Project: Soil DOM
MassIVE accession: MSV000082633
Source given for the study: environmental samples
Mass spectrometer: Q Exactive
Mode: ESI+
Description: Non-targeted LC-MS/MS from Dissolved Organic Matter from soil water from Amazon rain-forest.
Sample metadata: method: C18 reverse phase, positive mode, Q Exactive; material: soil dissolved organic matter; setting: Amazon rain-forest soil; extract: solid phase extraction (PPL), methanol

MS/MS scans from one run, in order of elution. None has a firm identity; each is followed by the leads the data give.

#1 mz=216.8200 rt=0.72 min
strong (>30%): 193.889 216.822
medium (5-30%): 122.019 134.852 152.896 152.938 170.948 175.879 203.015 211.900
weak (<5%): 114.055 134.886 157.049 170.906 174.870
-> Likely inorganic or metal-containing ion. Estimated probability 0.80.

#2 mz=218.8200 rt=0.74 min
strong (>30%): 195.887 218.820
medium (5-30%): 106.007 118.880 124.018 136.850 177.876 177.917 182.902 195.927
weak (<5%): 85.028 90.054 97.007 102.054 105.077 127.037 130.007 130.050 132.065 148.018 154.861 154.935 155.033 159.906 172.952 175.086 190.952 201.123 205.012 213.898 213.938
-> Likely inorganic or metal-containing ion. Estimated probability 0.80.

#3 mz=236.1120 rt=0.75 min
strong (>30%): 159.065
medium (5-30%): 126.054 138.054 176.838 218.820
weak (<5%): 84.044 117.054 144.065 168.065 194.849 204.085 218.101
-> [M+NH4]+ of C9H14O6, probably triacetin, CC(=O)OCC(COC(C)=O)OC(C)=O. Estimated probability 0.83.
Chance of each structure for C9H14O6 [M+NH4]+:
- triacetin, CC(=O)OCC(COC(C)=O)OC(C)=O (83%)
- none of these (17%)
Peak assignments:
- m/z 159.065 C7H11O4+
- m/z 204.085 C8H14NO5+
- m/z 218.101 C9H16NO5+

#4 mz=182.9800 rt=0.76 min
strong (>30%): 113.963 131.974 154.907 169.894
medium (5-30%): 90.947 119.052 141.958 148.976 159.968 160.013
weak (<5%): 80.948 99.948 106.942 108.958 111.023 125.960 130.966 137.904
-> Likely inorganic or metal-containing ion. Estimated probability 0.80.

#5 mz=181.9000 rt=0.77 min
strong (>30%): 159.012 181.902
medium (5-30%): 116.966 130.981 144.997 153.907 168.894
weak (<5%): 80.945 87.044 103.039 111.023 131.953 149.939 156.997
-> Likely inorganic or metal-containing ion. Estimated probability 0.80.

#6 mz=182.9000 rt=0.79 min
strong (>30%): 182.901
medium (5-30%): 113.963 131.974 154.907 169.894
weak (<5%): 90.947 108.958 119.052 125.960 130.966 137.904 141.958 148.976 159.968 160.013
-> Likely inorganic or metal-containing ion. Estimated probability 0.80.

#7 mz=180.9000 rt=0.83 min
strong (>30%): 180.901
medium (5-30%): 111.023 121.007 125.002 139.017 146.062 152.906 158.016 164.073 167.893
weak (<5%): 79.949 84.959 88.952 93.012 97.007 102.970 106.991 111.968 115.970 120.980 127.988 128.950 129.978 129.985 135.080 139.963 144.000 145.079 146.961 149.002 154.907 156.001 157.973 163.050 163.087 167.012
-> Likely inorganic or metal-containing ion. A better scan would help confirm this. Estimated probability 0.78.

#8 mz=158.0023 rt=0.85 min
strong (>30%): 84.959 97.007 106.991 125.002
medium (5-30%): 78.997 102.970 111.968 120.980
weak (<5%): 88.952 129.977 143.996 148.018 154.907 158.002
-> Likely calcium adduct ion: CaC6H4N3+. Estimated probability 0.67.

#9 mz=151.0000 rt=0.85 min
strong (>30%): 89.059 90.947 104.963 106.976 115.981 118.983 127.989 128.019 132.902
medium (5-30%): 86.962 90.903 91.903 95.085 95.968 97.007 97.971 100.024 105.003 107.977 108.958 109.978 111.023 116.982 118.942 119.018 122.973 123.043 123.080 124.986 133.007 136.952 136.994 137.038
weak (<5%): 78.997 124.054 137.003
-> Unknown.

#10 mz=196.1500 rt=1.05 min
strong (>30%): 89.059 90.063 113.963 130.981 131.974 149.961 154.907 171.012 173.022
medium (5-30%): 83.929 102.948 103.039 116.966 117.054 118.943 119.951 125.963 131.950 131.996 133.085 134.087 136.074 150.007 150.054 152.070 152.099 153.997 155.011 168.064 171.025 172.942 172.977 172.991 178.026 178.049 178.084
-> Unassigned.

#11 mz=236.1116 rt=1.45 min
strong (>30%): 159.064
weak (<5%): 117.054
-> [M+NH4]+ of C9H14O6, probably triacetin, CC(=O)OCC(COC(C)=O)OC(C)=O. Estimated probability 0.89.
Chance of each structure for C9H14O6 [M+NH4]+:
- triacetin, CC(=O)OCC(COC(C)=O)OC(C)=O (89%)
- none of these (11%)
Peak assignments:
- m/z 159.064 C7H11O4+

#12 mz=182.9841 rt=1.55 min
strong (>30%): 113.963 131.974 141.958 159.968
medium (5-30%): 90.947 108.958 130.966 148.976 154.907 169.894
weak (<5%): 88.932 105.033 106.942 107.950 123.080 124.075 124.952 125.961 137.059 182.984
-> Likely inorganic or metal-containing ion. Estimated probability 0.80.

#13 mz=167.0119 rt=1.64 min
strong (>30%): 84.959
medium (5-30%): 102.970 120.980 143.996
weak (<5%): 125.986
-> Likely inorganic or metal-containing ion. Estimated probability 0.80.

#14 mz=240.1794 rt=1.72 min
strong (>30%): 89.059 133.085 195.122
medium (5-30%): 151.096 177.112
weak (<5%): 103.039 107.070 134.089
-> [M+NH4]+ of C10H22O5, probably 3,6,9,12-Tetraoxatetradecan-1-ol, CCOCCOCCOCCOCCO. Class: Organooxygen compounds. Estimated probability 0.73.
Chance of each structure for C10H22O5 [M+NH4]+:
- 3,6,9,12-Tetraoxatetradecan-1-ol, CCOCCOCCOCCOCCO (73%)
- none of these (27%)
Peak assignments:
- m/z 89.059 C4H9O2+
- m/z 103.039 C4H7O3+
- m/z 107.070 C4H11O3+ (*OCCOCCO)
- m/z 151.096 C6H15O4+ (*OCCOCCOCCO)
- m/z 177.112 C8H17O4+
- m/z 195.122 C8H19O5+

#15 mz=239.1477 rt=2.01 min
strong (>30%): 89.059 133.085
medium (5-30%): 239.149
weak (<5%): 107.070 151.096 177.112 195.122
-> [M+H]+ of C10H22O6, probably pentaethylene glycol, OCCOCCOCCOCCOCCO. Estimated probability 0.90.
Chance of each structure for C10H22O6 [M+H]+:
- pentaethylene glycol, OCCOCCOCCOCCOCCO (90%)
- none of these (10%)
Peak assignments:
- m/z 89.059 C4H9O2+ (*CCOCCO)
- m/z 133.085 C6H13O3+ (*CCOCCOCCO)
- m/z 239.149 C10H23O6+ precursor

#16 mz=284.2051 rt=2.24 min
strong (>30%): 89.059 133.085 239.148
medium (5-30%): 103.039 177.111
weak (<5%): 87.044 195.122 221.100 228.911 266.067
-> [M+NH4]+ of C12H26O6; best candidate, uncertain: 3,6,9,12,15-Pentaoxaheptadecan-1-ol, CCOCCOCCOCCOCCOCCO. Estimated probability 0.54.
Chance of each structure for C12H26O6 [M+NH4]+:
- 3,6,9,12,15-Pentaoxaheptadecan-1-ol, CCOCCOCCOCCOCCOCCO (54%)
- none of these (46%)
Peak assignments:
- m/z 89.059 C4H9O2+
- m/z 103.039 C4H7O3+
- m/z 133.085 C6H13O3+
- m/z 239.148 C10H23O6+
